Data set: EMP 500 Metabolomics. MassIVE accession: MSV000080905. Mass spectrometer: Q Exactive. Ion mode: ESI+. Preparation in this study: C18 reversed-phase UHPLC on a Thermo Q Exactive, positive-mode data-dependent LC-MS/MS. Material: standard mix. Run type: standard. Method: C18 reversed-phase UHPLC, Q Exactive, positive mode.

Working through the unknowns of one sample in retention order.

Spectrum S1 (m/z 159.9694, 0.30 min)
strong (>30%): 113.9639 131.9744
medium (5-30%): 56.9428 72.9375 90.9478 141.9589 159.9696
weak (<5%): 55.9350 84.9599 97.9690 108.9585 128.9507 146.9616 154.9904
Likely inorganic or metal-containing ion.

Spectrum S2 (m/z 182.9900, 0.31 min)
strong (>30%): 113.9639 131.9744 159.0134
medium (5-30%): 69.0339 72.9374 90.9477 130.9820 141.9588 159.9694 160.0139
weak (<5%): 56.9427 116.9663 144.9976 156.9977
Likely inorganic or metal-containing ion.

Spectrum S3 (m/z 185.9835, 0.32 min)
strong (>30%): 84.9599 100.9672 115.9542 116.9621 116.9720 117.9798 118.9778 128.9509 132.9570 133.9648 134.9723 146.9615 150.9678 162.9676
Likely inorganic or metal-containing ion.

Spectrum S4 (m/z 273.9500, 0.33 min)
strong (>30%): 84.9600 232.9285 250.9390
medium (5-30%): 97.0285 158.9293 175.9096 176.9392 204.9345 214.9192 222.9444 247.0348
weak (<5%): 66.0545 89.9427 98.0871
Likely inorganic or metal-containing ion.

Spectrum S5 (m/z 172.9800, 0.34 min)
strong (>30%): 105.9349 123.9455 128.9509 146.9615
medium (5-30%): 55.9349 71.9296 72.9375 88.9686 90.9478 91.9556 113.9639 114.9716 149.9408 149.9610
Likely inorganic or metal-containing ion.

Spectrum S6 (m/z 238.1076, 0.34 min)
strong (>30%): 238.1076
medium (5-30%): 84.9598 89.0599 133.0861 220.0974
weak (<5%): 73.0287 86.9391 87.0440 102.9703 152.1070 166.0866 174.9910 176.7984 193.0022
C12H16NO4+; most likely C12H15NO4 as [M+H]+. No structure assigned.
Assigned peaks: 73.0287 C3H5O2+ (C9H11NO2 lost) | 87.0440 C4H7O2+ (C8H9NO2 lost) | 89.0599 C4H9O2+ (C8H7NO2 lost) | 133.0861 C6H13O3+ (C6H3NO lost) | 152.1070 C9H14NO+ (C3H2O3 lost) | 166.0866 C9H12NO2+ (C3H4O2 lost) | 220.0974 C12H14NO3+ (H2O lost) | 238.1076 C12H16NO4+ (precursor)

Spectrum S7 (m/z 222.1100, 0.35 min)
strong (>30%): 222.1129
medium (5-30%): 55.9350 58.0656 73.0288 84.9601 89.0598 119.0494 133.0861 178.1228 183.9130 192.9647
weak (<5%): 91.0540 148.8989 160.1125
C12H16NO3+; most likely C12H15NO3 as [M+H]+. No structure assigned.
Assigned peaks: 58.0656 C3H8N+ (C9H8O3 lost) | 73.0288 C3H5O2+ (C9H11NO lost) | 91.0540 C7H7+ (C5H9NO3 lost) | 119.0494 C8H7O+ (C4H9NO2 lost) | 160.1125 C11H14N+ (CH2O3 lost) | 178.1228 C11H16NO+ (CO2 lost) | 222.1129 C12H16NO3+ (precursor)

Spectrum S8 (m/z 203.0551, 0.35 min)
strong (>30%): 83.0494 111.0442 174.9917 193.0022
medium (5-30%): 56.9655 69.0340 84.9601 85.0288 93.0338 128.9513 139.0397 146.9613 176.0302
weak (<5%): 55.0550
Ion formula probably C8H11O6+. Much of the strong signal is not assigned to this ion.
